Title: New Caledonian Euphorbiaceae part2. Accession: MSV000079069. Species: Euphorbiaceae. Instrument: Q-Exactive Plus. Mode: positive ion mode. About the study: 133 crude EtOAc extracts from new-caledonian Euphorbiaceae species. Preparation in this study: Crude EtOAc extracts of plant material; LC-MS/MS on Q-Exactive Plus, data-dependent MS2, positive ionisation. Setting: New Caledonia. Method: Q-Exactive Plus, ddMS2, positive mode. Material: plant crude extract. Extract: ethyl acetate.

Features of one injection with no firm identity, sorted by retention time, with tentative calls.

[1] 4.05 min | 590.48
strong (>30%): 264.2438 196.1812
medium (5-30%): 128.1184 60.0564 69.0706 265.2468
Small ions: 128.1184 C6H14N3+, 69.0706 C5H9+.

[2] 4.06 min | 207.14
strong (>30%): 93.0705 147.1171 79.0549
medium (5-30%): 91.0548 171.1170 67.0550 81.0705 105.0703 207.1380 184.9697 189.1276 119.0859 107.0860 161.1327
Small ions: 161.1327 C12H17+, 147.1171 C11H15+, 119.0859 C9H11+, 107.0860 C8H11+, 105.0703 C8H9+, 93.0705 C7H9+, 91.0548 C7H7+, 81.0705 C6H9+, 79.0549 C6H7+.

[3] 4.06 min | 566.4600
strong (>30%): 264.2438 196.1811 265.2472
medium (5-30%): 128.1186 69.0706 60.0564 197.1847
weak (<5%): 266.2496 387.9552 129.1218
Small ions: 128.1186 C6H14N3+, 69.0706 C5H9+.

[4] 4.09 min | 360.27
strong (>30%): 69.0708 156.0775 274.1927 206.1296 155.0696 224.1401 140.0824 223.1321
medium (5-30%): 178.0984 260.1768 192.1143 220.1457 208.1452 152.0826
Small ions: 140.0824 C6H10N3O+.

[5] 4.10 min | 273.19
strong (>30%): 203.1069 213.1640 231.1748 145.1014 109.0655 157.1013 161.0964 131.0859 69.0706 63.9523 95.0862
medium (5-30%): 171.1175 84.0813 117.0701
Small ions: 95.0862 C7H11+, 69.0706 C5H9+.

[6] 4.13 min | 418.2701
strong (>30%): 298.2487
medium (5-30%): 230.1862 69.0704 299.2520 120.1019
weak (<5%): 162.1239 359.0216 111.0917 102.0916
Small ions: 120.1019 C5H14NO2+, 69.0704 C5H9+.

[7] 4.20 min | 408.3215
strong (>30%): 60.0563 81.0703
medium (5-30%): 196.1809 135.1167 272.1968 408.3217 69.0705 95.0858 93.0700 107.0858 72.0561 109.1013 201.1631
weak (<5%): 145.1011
Small ions: 135.1167 C10H15+, 109.1013 C8H13+, 107.0858 C8H11+, 95.0858 C7H11+, 93.0700 C7H9+, 81.0703 C6H9+, 72.0561 C2H6N3+, 69.0705 C5H9+.

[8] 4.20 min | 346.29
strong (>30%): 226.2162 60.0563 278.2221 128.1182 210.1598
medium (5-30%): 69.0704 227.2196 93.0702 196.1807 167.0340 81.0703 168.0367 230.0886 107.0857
Small ions: 128.1182 C6H14N3+, 107.0857 C8H11+, 93.0702 C7H9+, 81.0703 C6H9+, 69.0704 C5H9+.
